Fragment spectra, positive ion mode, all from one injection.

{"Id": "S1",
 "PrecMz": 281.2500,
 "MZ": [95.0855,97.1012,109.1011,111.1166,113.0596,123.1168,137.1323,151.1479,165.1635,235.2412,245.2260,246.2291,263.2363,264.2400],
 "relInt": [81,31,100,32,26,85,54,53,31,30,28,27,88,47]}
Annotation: Not annotated. RT 1392 s.

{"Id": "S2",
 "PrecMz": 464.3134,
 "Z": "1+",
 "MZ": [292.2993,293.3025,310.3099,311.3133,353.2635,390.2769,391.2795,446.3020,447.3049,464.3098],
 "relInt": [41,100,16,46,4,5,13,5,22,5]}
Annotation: Ion formula C23H47NO6P+; adduct and structure open. RT 1394 s.

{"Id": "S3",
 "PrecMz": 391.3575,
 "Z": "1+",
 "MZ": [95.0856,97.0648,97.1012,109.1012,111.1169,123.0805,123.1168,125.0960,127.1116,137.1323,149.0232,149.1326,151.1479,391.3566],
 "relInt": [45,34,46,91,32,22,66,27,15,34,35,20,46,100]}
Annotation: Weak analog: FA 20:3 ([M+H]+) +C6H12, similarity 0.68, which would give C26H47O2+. Tentative formulas, best first: C26H47O2+, score 0.85. Assuming C26H47O2+: main product ions: 151.1479 C11H19+, 149.1326 C11H17+, 137.1323 C10H17+, 127.1116 C8H15O+, 125.0960 C8H13O+, 123.1168 C9H15+, 123.0805 C8H11O+, 111.1169 C8H15+, 109.1012 C8H13+, 97.1012 C7H13+, 97.0648 C6H9O+, 95.0856 C7H11+. RT 1398 s.

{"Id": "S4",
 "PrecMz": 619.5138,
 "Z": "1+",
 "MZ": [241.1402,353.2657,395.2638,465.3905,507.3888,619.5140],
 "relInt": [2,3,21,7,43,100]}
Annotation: Likely inorganic or metal-containing ion. This scan alone may not settle the call. Confidence 0.78. RT 1403 s.

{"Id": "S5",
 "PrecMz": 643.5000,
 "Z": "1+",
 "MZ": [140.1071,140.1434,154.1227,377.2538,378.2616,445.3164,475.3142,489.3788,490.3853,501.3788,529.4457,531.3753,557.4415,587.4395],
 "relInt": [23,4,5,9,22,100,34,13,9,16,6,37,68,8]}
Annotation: Likely inorganic or metal-containing ion. This scan alone may not settle the call. Confidence 0.78. RT 1404 s.

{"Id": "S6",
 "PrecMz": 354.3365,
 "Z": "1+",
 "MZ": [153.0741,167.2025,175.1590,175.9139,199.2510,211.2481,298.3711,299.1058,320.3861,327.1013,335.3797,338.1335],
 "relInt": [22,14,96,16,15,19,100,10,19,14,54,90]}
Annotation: Best ion formula, uncertain: C22H44NO2+. This scan alone may not settle the call. Some main peaks are unassigned, so the spectrum may be mixed. RT 1421 s.

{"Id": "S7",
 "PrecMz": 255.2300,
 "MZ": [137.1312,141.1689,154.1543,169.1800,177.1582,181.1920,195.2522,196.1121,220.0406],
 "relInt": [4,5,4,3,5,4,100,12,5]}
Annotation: Best ion formula, uncertain: C16H31O2+. This scan alone may not settle the call. Some main peaks are unassigned, so the spectrum may be mixed. RT 1423 s.

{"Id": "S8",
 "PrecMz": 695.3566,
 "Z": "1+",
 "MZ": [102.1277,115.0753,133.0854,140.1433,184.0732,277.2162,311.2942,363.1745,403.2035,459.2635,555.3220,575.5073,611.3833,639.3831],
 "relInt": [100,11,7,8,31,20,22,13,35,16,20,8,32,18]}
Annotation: Low-mass fragments fit 140.1433 C9H18N+, 102.1277 C6H16N+. RT 1426 s.

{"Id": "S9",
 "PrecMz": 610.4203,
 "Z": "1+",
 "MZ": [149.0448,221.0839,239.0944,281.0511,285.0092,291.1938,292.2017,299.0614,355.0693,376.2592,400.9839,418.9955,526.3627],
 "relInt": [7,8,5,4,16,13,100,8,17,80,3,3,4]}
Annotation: Tentative formulas, best first: C34H61NO6P+, score 0.31. RT 1427 s.

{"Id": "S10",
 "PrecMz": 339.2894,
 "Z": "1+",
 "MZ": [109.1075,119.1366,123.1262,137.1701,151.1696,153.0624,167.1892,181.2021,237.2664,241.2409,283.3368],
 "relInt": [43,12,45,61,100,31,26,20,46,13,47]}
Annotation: Ion formula C21H39O3+; adduct and structure open. This scan alone may not settle the call. Some main peaks are unassigned, so the spectrum may be mixed. RT 1428 s.

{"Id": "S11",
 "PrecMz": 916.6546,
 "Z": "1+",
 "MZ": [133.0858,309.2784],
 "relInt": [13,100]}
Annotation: Tentatively CCCCCCCCC=CCCCCCCCC(=O)OCCOCCOCCOCCOCCOCCOCCOCCOCCOCCOCCOCCOCCOCCO or a related isomer (C46H90O16, [M+NH4]+). This scan alone may not settle the call. Confidence 0.70. RT 1433 s.
Assigned peaks: m/z 133.0858 C6H13O3+; m/z 309.2784 C20H37O2+
Structure candidates for C46H90O16 [M+NH4]+, most likely first: CCCCCCCCC=CCCCCCCCC(=O)OCCOCCOCCOCCOCCOCCOCCOCCOCCOCCOCCOCCOCCOCCO: 0.70; something else: 0.30

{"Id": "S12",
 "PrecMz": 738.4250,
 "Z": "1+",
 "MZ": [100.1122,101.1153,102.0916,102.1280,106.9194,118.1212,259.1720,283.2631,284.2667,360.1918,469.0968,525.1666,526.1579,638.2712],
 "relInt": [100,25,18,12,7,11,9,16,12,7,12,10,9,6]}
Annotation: Low-mass fragments fit 102.1280 C6H16N+, 100.1122 C6H14N+. RT 1440 s.

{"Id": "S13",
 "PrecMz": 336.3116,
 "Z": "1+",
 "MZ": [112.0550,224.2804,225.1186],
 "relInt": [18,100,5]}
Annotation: Ion formula C19H38N5+; adduct and structure open. This scan alone may not settle the call. RT 1441 s.

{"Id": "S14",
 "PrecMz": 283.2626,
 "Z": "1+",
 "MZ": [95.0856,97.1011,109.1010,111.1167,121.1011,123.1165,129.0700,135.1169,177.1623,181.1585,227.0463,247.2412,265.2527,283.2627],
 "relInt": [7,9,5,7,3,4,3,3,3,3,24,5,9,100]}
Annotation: Ion C18H35O2+, likely [M+H]+ of C18H34O2; structure open. Confidence 0.74. RT 1451 s.
Assigned peaks: m/z 95.0856 C7H11+; m/z 97.1011 C7H13+; m/z 109.1010 C8H13+; m/z 111.1167 C8H15+; m/z 121.1011 C9H13+; m/z 123.1165 C9H15+; m/z 135.1169 C10H15+; m/z 181.1585 C12H21O+; m/z 247.2412 C18H31+; m/z 265.2527 C18H33O+; m/z 283.2627 C18H35O2+ (precursor)

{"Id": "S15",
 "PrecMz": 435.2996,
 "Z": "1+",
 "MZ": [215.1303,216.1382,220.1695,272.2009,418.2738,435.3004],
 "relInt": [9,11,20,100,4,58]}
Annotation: Ion C28H39N2O2+, likely [M+H]+ of C28H38N2O2; structure open. Confidence 0.89. RT 1452 s.
Assigned peaks: m/z 216.1382 C14H18NO+; m/z 220.1695 C14H22NO+; m/z 272.2009 C18H26NO+; m/z 435.3004 C28H39N2O2+ (precursor)

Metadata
Source: Homo sapiens
Instrument: LTQ Orbitrap Velos
Sample: treatment: mock infection; material: primary human airway epithelial cells; time: 24 h; method: lipidomics LC-MS/MS positive mode, HSS T3 column, LTQ Orbitrap Velos
Title: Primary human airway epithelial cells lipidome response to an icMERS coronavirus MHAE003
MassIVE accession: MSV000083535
